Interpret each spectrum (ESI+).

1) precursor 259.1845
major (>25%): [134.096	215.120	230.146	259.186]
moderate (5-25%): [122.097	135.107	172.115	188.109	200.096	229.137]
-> No confident formula. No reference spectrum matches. Eluted at 8.6 min.

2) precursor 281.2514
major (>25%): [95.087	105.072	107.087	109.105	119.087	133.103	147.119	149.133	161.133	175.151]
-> No confident formula. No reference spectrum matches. Eluted at 9.7 min.

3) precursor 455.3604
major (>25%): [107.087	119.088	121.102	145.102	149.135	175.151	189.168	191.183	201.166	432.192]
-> By mass alone: 121.102 C9H13+. No confident formula. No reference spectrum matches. Eluted at 8.2 min.

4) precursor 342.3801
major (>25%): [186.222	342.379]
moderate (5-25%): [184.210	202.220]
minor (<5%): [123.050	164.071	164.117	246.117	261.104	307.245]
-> No confident formula. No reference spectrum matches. Eluted at 8.0 min.

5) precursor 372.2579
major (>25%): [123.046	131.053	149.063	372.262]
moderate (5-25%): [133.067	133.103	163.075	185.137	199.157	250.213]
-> Formula candidates: C20H38NO3S+, score 0.19. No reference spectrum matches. Eluted at 9.0 min.

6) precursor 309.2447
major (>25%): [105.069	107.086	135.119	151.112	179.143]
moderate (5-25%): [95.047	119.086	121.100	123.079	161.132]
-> By mass alone: 161.132 C12H17+, 119.086 C9H11+, 107.086 C8H11+, 105.069 C8H9+. No confident formula. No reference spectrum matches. Eluted at 11.2 min.

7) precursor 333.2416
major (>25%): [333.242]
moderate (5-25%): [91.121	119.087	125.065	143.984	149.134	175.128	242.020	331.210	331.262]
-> Tentative composition C21H33O3+. Much of the strong signal is not assigned to this ion. Eluted at 11.9 min.

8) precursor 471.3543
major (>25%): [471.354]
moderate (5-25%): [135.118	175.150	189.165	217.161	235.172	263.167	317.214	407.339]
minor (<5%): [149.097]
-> Mass differences fit CH2O2 + H2O to 407.339. By mass alone: 149.097 C10H13O+. No confident formula. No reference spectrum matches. Eluted at 9.8 min.

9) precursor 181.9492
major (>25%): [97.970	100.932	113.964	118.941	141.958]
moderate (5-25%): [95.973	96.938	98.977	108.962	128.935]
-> Likely inorganic or metal-containing ion. A better scan would help confirm this. Estimated probability 0.72. Eluted at 16.4 min.

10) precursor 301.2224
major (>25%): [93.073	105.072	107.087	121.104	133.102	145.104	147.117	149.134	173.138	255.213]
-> By mass alone: 173.138 C7H17N4O+. No confident formula. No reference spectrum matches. Eluted at 8.2 min.

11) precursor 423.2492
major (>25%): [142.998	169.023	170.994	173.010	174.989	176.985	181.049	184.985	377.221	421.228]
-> By mass alone: 169.023 C6H5N2O4+, 142.998 C5H3O5+. No confident formula. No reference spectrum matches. Eluted at 13.4 min.

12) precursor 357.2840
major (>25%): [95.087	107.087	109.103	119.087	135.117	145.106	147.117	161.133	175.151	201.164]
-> By mass alone: 147.117 C11H15+, 135.117 C10H15+. No confident formula. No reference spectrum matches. Eluted at 10.3 min.

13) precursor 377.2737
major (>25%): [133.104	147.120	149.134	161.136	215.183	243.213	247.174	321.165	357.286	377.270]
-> No confident formula. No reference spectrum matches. Eluted at 8.5 min.

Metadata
Organisms in the study include: Homo sapiens, Rattus norvegicus
MS platform: maXis
Preparation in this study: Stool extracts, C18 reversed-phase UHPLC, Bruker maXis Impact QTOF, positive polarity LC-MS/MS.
Sample: material: stool; method: C18 RP-UHPLC, positive mode, Bruker maXis Impact
Project: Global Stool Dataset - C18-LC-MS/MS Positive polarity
